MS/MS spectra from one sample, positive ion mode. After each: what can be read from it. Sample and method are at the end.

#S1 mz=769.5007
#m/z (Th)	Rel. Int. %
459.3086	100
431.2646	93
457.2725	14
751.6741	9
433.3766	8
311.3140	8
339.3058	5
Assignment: Tentative composition C40H75NaO10P+. Retention time: 41.6 min.

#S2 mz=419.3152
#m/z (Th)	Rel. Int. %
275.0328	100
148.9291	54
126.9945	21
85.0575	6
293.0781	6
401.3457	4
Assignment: The ion is C26H43O4+. A better scan would help confirm this. Much of the strong signal is not assigned to this ion. Retention time: 41.9 min.

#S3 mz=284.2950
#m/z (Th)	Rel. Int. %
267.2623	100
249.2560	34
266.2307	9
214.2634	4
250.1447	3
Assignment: Tentative composition C18H38NO+. Much of the strong signal is not assigned to this ion. Retention time: 42.1 min.

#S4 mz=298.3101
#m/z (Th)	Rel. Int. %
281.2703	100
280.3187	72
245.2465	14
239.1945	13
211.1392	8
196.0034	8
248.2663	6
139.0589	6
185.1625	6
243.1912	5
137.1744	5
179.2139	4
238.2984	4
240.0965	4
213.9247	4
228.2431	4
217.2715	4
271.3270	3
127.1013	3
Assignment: The ion is C19H40NO+. Retention time: 42.2 min.

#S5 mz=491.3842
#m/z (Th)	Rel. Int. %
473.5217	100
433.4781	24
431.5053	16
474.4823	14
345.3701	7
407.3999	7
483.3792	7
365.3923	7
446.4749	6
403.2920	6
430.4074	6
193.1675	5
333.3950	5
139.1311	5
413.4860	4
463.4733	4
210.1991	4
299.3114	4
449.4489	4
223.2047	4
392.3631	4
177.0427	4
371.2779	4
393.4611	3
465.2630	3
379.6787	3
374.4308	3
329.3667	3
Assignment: Tentative composition C29H51N2O4+. A better scan would help confirm this. Much of the strong signal is not assigned to this ion. Retention time: 41.8 min.

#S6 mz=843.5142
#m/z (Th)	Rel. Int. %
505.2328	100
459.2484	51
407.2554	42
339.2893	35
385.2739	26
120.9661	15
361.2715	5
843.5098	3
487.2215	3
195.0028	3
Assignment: Assigned ions: 505.2328 C25H39NaO7P+, 459.2484 C21H41NaO7P+, 385.2739 C25H37O3+, 361.2715 C21H38NaO3+, 339.2893 C21H39O3+. Tentative composition C46H77NaO10P+. Retention time: 42.0 min.

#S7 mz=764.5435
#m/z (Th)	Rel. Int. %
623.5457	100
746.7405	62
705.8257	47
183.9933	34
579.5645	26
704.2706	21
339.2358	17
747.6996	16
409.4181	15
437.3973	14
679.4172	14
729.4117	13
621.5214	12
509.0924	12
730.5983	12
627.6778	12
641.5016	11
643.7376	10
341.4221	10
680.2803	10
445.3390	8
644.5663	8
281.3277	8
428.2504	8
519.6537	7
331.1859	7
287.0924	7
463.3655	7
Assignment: Fragments: 621.5214 C35H74O6P+, 437.3973 C28H53O3+, 287.0924 C16H15O5+. Tentative composition C40H79NO10P+. Retention time: 41.6 min.

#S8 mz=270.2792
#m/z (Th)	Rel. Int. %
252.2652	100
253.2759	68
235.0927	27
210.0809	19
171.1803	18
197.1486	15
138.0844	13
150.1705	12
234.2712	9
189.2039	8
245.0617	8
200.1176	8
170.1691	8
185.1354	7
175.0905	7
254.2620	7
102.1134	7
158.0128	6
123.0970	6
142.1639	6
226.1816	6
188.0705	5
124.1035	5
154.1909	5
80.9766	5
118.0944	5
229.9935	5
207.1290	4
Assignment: Tentative composition C17H36NO+. Retention time: 41.6 min.

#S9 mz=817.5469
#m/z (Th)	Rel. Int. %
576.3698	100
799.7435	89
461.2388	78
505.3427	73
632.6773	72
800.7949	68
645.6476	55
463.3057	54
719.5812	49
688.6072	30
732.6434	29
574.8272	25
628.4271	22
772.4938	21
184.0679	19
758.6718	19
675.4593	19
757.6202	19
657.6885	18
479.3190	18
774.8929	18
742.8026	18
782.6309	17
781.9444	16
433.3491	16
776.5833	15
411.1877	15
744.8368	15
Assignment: Tentative composition C48H73N4O7+. Another ion of the same compound would help confirm this. Retention time: 42.4 min.

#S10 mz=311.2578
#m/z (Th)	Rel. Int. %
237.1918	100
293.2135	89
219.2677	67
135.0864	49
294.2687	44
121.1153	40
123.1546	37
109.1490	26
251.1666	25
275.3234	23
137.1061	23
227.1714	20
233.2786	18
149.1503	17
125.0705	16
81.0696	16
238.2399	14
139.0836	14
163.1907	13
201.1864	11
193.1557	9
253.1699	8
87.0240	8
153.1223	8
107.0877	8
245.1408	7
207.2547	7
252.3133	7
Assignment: The ion is C19H35O3+. A better scan would help confirm this. Much of the strong signal is not assigned to this ion. Retention time: 41.7 min.

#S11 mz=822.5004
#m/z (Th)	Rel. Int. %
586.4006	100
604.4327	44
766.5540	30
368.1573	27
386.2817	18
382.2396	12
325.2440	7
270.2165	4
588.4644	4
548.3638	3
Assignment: Likely formula C48H69N3O7 ([M+Na]+, ion C48H69N3NaO7+). A better scan would help confirm this. (p = 0.83). Retention time: 42.4 min.
Structure candidates for C48H69N3O7 [M+Na]+, most likely first: CC(C)(C)c1cc(Cn2c(=O)n(Cc3cc(C(C)(C)C)c(O)c(C(C)(C)C)c3)c(=O)n(Cc3cc(C(C)(C)C)c(O)c(C(C)(C)CO)c3)c2=O)cc(C(C)(C)C)c1O (in silico): 0.05 | CC(C)(C)c1cc(Cn2c(=O)n(Cc3cc(C(C)(C)C)c(O)c(C(C)(C)C)c3)c(=O)n(C(O)c3cc(C(C)(C)C)c(O)c(C(C)(C)C)c3)c2=O)cc(C(C)(C)C)c1O (in silico): 0.03 | CC(C)(C)c1cc(Cn2c(=O)n(Cc3cc(C(C)(C)C)c(O)c(C(C)(C)C)c3)c(=O)n(Cc3cc(C(C)(C)C)c(O)c(C(C)(C)C)c3O)c2=O)cc(C(C)(C)C)c1O (in silico): 0.03 | not listed: 0.89

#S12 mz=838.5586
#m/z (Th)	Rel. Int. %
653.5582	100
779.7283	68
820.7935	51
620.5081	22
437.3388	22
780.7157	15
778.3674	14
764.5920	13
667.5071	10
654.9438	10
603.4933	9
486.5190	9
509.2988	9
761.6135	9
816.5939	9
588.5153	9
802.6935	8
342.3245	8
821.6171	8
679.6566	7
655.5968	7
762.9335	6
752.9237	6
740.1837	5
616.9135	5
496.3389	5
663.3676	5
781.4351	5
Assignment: Peaks explained: 667.5071 C39H72O6P+, 588.5153 C41H66NO+, 496.3389 C24H51NO7P+, 437.3388 C23H50O5P+. A weak lead: PS 40:5, C46H80NO10P, [M+H]+. Retention time: 41.9 min.

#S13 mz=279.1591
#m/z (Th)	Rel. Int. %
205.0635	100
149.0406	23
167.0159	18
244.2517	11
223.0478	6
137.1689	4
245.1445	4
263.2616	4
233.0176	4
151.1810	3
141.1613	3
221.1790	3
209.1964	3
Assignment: Tentative composition C16H23O4+. A better scan would help confirm this. Much of the strong signal is not assigned to this ion. Retention time: 42.3 min.

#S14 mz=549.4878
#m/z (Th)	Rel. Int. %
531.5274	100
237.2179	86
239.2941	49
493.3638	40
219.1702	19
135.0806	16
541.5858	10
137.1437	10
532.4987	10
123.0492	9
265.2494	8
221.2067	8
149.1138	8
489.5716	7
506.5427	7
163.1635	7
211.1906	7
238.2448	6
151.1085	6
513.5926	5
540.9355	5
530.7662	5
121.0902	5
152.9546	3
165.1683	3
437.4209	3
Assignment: The ion is C35H65O4+. A better scan would help confirm this. Much of the strong signal is not assigned to this ion. Retention time: 42.3 min.

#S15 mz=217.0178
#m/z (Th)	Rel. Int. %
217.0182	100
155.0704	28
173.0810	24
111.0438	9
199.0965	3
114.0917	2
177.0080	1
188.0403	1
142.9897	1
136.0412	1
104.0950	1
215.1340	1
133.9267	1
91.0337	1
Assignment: Fragments with one fitting formula: 111.0438 C6H7O2+. No formula scored well. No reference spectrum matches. Retention time: 41.7 min.

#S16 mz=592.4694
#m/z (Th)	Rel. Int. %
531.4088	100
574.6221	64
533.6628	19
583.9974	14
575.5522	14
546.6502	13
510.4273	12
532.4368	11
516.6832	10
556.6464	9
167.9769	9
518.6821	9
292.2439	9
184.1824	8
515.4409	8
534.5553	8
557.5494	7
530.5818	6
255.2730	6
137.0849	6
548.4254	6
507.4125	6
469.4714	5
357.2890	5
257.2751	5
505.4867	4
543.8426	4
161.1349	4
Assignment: The ion is C32H67NO6P+. A better scan would help confirm this. Retention time: 42.0 min.

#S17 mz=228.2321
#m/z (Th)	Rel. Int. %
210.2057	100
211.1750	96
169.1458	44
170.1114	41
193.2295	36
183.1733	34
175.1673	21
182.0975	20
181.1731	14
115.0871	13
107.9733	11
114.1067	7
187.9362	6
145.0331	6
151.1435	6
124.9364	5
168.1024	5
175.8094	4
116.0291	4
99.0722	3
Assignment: Mass differences fit C2H7N to 183.1733. No formula scored well. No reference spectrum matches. Retention time: 42.0 min.

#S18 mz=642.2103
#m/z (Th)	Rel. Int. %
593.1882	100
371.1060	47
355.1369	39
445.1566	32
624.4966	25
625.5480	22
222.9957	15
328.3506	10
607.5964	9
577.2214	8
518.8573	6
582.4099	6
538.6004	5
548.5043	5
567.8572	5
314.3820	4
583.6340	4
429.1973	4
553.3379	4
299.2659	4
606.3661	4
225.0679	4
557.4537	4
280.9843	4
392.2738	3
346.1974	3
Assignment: Reads as siloxane background ion. A better scan would help confirm this. (p = 0.93). Retention time: 42.3 min.

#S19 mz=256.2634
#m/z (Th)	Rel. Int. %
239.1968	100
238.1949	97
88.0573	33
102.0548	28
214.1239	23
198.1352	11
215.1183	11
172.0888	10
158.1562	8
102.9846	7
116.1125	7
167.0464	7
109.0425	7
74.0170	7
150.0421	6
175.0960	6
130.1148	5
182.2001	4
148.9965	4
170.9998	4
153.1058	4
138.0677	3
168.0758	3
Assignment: Tentative composition C16H34NO+. Retention time: 42.2 min.

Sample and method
Organism or sample type: Homo sapiens
MS platform: LTQ Orbitrap Velos
Time: 12 hours
Material: Calu-3 2B4 cells
Method: lipidomics, positive mode
Treatment: icMERS-CoV infection
Dataset: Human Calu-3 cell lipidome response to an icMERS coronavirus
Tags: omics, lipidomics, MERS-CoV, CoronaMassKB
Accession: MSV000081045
